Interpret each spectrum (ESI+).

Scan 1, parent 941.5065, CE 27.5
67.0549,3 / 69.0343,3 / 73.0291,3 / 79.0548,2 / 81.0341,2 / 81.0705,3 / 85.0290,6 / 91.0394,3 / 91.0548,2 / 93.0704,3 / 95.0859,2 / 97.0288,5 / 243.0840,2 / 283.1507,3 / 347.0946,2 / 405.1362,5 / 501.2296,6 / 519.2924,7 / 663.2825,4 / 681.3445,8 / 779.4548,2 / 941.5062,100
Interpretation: C46H78NaO18+; most likely C46H78O18 as [M+Na]+. No structure assigned. Estimated probability 0.75.
Annotated peaks: 941.5062: C46H78NaO18+ precursor; 779.4548: C40H68NaO13+; 681.3445: C33H54NaO13+; 663.2825: C28H48NaO16+; 519.2924: C27H44NaO8+; 405.1362: C15H26NaO11+; 347.0946: C12H20NaO10+; 243.0840: C9H16NaO6+; 97.0288: C5H5O2+; 95.0859: C7H11+; 93.0704: C7H9+; 91.0548: C7H7+; 91.0394: C3H7O3+; 85.0290: C4H5O2+; 81.0705: C6H9+; 81.0341: C5H5O+; 79.0548: C6H7+; 73.0291: C3H5O2+; 69.0343: C4H5O+; 67.0549: C5H7+

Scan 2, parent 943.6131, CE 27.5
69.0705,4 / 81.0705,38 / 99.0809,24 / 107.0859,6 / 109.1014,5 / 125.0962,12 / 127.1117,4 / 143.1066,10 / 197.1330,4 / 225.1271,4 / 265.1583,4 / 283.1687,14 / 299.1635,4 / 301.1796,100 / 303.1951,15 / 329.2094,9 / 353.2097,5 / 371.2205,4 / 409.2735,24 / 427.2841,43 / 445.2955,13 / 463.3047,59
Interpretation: By mass alone: 143.1066 C8H15O2+, 125.0962 C8H13O+, 107.0859 C8H11+, 99.0809 C6H11O+, 81.0705 C6H9+.

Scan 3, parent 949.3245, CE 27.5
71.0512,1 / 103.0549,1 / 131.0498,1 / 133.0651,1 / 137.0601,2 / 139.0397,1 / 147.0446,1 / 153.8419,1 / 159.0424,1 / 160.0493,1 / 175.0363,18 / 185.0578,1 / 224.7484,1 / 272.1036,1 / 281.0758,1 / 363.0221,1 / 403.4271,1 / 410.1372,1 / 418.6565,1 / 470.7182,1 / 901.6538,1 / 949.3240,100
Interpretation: By mass alone: 137.0601 C8H9O2+, 103.0549 C8H7+.

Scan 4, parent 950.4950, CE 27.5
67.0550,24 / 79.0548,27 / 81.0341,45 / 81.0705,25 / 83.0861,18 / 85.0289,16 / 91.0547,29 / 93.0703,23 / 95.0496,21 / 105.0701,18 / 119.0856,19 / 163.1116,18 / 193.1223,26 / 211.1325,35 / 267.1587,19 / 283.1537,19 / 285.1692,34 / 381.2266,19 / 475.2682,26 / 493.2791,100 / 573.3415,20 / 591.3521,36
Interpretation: C45H76NO20+; most likely C45H72O20 as [M+NH4]+. No structure assigned. Estimated probability 0.85.
Annotated peaks: 591.3521: C33H51O9+; 573.3415: C33H49O8+; 493.2791: C27H41O8+; 475.2682: C27H39O7+; 381.2266: C21H33O6+; 285.1692: C15H25O5+; 283.1537: C15H23O5+; 267.1587: C15H23O4+; 211.1325: C12H19O3+; 193.1223: C12H17O2+; 163.1116: C11H15O+; 119.0856: C9H11+; 105.0701: C8H9+; 95.0496: C6H7O+; 93.0703: C7H9+; 91.0547: C7H7+; 85.0289: C4H5O2+; 83.0861: C6H11+; 81.0705: C6H9+; 81.0341: C5H5O+; 79.0548: C6H7+; 67.0550: C5H7+

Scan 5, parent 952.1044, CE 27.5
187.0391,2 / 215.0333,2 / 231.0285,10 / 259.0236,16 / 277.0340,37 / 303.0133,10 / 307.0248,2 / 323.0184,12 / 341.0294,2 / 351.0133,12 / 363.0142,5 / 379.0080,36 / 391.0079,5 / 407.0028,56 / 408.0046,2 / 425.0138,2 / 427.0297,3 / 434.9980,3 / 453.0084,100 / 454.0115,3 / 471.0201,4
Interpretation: Tentatively O=C1OC2C(COC(=O)c3cc(O)c(O)c4oc(=O)c5cc(O)c(O)c(c5c34)Oc3c1cc(O)c(O)c3O)OC(O)C1OC(=O)c3cc(O)c(O)c(O)c3-c3c(cc(O)c(O)c3O)C(=O)OC12 or a related isomer (C41H26O26, [M+NH4]+). Class: Tannins. Estimated probability 0.51.
Annotated peaks: 471.0201: C21H11O13+; 277.0340: C13H9O7+; 259.0236: C13H7O6+; 231.0285: C12H7O5+

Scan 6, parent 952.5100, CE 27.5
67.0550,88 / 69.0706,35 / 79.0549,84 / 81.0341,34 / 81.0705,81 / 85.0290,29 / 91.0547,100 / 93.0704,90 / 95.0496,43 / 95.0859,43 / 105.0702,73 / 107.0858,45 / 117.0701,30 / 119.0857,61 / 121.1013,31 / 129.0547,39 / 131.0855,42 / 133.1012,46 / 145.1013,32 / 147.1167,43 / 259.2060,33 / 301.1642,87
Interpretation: By mass alone: 147.1167 C11H15+, 145.1013 C11H13+, 133.1012 C10H13+, 131.0855 C10H11+, 129.0547 C6H9O3+, 121.1013 C9H13+, 119.0857 C9H11+, 117.0701 C9H9+, 107.0858 C8H11+, 105.0702 C8H9+, 95.0859 C7H11+, 95.0496 C6H7O+, 93.0704 C7H9+, 91.0547 C7H7+, 85.0290 C4H5O2+, 81.0705 C6H9+, 81.0341 C5H5O+, 79.0549 C6H7+.

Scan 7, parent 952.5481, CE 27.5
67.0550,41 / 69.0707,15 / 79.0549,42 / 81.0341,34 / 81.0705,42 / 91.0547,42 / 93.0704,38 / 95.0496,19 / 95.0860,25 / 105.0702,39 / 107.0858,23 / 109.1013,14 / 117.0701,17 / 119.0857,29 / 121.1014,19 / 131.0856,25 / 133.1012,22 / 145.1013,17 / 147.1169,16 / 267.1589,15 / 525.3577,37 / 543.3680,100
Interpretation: By mass alone: 147.1169 C11H15+, 145.1013 C11H13+, 133.1012 C10H13+, 131.0856 C10H11+, 121.1014 C9H13+, 119.0857 C9H11+, 117.0701 C9H9+, 109.1013 C8H13+, 107.0858 C8H11+, 105.0702 C8H9+, 95.0860 C7H11+, 95.0496 C6H7O+, 93.0704 C7H9+, 91.0547 C7H7+, 81.0705 C6H9+, 81.0341 C5H5O+, 79.0549 C6H7+.

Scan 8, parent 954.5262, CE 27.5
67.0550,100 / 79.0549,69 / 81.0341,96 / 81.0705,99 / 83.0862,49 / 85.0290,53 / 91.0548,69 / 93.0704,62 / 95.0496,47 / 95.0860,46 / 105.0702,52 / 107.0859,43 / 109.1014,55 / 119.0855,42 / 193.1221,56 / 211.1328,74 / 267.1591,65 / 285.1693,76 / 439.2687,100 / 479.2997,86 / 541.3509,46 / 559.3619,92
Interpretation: By mass alone: 119.0855 C9H11+, 109.1014 C8H13+, 107.0859 C8H11+, 105.0702 C8H9+, 95.0860 C7H11+, 95.0496 C6H7O+, 93.0704 C7H9+, 91.0548 C7H7+, 85.0290 C4H5O2+, 83.0862 C6H11+, 81.0705 C6H9+, 81.0341 C5H5O+, 79.0549 C6H7+.

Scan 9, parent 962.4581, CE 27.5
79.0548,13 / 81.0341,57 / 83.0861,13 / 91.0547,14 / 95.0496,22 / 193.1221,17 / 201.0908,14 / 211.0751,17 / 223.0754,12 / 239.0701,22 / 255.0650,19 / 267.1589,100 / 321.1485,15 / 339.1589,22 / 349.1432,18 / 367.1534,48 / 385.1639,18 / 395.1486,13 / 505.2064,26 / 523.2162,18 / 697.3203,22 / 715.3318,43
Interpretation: By mass alone: 95.0496 C6H7O+, 91.0547 C7H7+, 83.0861 C6H11+, 81.0341 C5H5O+, 79.0548 C6H7+.

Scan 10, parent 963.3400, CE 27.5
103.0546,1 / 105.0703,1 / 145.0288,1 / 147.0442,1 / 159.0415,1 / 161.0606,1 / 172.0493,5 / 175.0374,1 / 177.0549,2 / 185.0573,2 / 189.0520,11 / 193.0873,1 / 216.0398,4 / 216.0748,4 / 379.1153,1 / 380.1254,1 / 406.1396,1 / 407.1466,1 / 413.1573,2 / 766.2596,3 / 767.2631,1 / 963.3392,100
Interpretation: C51H56NaO17+; most likely C51H56O17 as [M+Na]+. No structure assigned. Estimated probability 0.85.
Annotated peaks: 963.3392: C51H56NaO17+ precursor; 766.2596: C41H43NaO13+•; 413.1573: C21H26NaO7+; 407.1466: C22H24NaO6+; 379.1153: C20H20NaO6+; 216.0398: C10H9NaO4+•; 189.0520: C9H10NaO3+; 185.0573: C10H10NaO2+; 177.0549: C10H9O3+; 175.0374: C8H8NaO3+; 172.0493: C9H9NaO2+•; 161.0606: C10H9O2+; 159.0415: C8H8NaO2+; 147.0442: C9H7O2+; 145.0288: C9H5O2+; 105.0703: C8H9+; 103.0546: C8H7+

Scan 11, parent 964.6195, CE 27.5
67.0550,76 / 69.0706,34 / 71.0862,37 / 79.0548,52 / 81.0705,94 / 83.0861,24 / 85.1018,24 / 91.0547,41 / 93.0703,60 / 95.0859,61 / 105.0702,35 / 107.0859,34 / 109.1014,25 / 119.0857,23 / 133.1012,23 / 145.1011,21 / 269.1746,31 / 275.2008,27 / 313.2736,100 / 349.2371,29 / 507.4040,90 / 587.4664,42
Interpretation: By mass alone: 145.1011 C11H13+, 133.1012 C10H13+, 119.0857 C9H11+, 109.1014 C8H13+, 107.0859 C8H11+, 105.0702 C8H9+, 95.0859 C7H11+, 93.0703 C7H9+, 91.0547 C7H7+, 85.1018 C6H13+, 83.0861 C6H11+, 81.0705 C6H9+, 79.0548 C6H7+, 71.0862 C5H11+.

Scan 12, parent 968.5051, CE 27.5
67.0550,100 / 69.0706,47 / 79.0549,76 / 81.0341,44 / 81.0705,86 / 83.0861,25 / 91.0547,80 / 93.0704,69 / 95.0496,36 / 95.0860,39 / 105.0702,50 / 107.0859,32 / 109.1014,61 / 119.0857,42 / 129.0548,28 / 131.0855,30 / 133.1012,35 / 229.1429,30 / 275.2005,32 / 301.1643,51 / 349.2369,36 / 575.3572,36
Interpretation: By mass alone: 133.1012 C10H13+, 131.0855 C10H11+, 129.0548 C6H9O3+, 119.0857 C9H11+, 109.1014 C8H13+, 107.0859 C8H11+, 105.0702 C8H9+, 95.0860 C7H11+, 95.0496 C6H7O+, 93.0704 C7H9+, 91.0547 C7H7+, 83.0861 C6H11+, 81.0705 C6H9+, 81.0341 C5H5O+, 79.0549 C6H7+, 69.0706 C5H9+.

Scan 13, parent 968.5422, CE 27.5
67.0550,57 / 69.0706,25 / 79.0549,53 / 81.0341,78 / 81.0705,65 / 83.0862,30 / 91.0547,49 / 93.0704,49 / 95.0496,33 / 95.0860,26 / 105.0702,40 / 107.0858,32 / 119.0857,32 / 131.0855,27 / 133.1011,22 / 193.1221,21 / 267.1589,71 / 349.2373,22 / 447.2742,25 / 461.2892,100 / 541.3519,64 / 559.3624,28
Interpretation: By mass alone: 133.1011 C10H13+, 131.0855 C10H11+, 119.0857 C9H11+, 107.0858 C8H11+, 105.0702 C8H9+, 95.0860 C7H11+, 95.0496 C6H7O+, 93.0704 C7H9+, 91.0547 C7H7+, 83.0862 C6H11+, 81.0705 C6H9+, 81.0341 C5H5O+, 79.0549 C6H7+, 69.0706 C5H9+.

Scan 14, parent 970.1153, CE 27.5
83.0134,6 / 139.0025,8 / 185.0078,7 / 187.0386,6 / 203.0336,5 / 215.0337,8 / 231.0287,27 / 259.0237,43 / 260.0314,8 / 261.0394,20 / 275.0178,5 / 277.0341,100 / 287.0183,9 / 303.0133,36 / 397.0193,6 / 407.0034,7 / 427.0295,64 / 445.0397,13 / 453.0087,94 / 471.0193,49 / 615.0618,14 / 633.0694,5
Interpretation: Tentatively O=C(O)c1cc(O)c(O)c(O)c1Oc1cc2c(c(O)c1O)-c1c(cc(O)c(O)c1O)C(=O)OC1C(COC2=O)OC(O)C2OC(=O)c3cc(O)c(O)c(O)c3-c3c(cc(O)c(O)c3O)C(=O)OC21 or a related isomer (C41H28O27, [M+NH4]+). Class: Tannins. Estimated probability 0.52.
Chance of each structure for C41H28O27 [M+NH4]+: O=C(O)c1cc(O)c(O)c(O)c1Oc1cc2c(c(O)c1O)-c1c(cc(O)c(O)c1O)C(=O)OC1C(COC2=O)OC(O)C2OC(=O)c3cc(O)c(O)c(O)c3-c3c(cc(O)c(O)c3O)C(=O)OC21, p=7%; O=C(O)c1cc(O)c(O)c(O)c1Oc1cc2c(c(O)c1O)-c1c(cc(O)c(O)c1O)C(=O)OCC1OC(O)C3OC(=O)c4cc(O)c(O)c(O)c4-c4c(cc(O)c(O)c4O)C(=O)OC3C1OC2=O, p=6%; something else, p=87%
Annotated peaks: 615.0618: C27H19O17+; 471.0193: C21H11O13+; 445.0397: C20H13O12+; 427.0295: C20H11O11+; 277.0341: C13H9O7+; 261.0394: C13H9O6+; 259.0237: C13H7O6+; 231.0287: C12H7O5+; 215.0337: C12H7O4+; 203.0336: C11H7O4+; 187.0386: C11H7O3+; 185.0078: C7H5O6+; 83.0134: C4H3O2+

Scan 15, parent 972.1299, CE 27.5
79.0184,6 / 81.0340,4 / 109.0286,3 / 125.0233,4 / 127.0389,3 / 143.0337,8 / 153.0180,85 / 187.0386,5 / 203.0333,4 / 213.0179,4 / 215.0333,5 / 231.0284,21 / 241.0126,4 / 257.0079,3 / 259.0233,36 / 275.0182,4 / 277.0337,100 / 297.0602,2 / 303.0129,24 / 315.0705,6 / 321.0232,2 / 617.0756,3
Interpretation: C41H34NO27+; most likely C41H30O27 as [M+NH4]+. No structure assigned. Class: Tannins. Estimated probability 0.89.
Annotated peaks: 315.0705: C13H15O9+; 277.0337: C13H9O7+; 259.0233: C13H7O6+; 231.0284: C12H7O5+; 215.0333: C12H7O4+; 187.0386: C11H7O3+; 153.0180: C7H5O4+; 143.0337: C6H7O4+; 81.0340: C5H5O+; 79.0184: C5H3O+

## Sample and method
Species named by the depositors: Stachyurus yunnanensis
Acquired on: Q Exactive
Study: Reference metabolome of Stachyurus yunnanensis, several tissues, redundant spectra removed
